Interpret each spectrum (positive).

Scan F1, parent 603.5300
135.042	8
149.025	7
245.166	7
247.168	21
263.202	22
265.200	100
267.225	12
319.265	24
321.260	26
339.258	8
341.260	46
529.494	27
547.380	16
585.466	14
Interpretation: The ion is C39H71O4+. A better scan would help confirm this. Elutes at 2086 s.

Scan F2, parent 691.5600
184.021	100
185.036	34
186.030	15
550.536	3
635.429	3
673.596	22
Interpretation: Best ion formula, uncertain: C38H78N2O6P+. The selected precursor is its M+2 isotope peak. Elutes at 2066 s.

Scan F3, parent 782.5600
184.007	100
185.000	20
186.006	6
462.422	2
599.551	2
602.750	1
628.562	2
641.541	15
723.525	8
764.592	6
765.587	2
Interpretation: Losses from the precursor: C2H8NO4P to 641.541. Best ion formula, uncertain: C42H82NNaO8P+. Another ion of the same compound would help confirm this. Elutes at 2084 s.

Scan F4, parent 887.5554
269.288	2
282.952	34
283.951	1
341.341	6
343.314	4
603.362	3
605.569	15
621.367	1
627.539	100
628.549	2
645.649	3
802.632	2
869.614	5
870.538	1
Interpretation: Best ion formula, uncertain: C47H84O13P+. A better scan would help confirm this. Elutes at 2052 s.

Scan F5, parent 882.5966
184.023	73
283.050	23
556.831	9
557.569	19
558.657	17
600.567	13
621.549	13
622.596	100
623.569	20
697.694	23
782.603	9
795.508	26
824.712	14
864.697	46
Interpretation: Best ion formula, uncertain: C52H85NO8P+. A better scan would help confirm this. Elutes at 2080 s.

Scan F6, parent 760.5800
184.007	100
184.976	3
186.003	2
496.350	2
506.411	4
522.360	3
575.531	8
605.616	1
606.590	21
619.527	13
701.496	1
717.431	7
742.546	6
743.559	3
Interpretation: Best ion formula, uncertain: C42H83NO8P+. A better scan would help confirm this. Elutes at 2085 s.

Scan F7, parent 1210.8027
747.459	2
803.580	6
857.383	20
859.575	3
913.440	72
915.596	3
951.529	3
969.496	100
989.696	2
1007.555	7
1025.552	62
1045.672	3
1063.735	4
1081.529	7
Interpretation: Best ion formula, uncertain: C61H109N11NaO12+. A better scan would help confirm this. Much of the strong signal is not assigned to this ion. Elutes at 2072 s.

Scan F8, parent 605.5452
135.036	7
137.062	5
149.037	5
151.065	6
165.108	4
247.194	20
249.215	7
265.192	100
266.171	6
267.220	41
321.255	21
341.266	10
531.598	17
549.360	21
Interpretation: Best ion formula, uncertain: C39H73O4+. Elutes at 2057 s.

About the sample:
Species: Homo sapiens
MS platform: LTQ Orbitrap Velos
Preparation in this study: Lipids extracted from infected cells; LC-MS on LTQ Orbitrap Velos in positive ionization mode.
Treatment: icSARS-CoV delta ORF6 mutant infection
Time: 48 h post-infection
Strain: 2B4
Dose: MOI 5
Method: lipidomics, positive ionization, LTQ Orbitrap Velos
Material: cells
Study: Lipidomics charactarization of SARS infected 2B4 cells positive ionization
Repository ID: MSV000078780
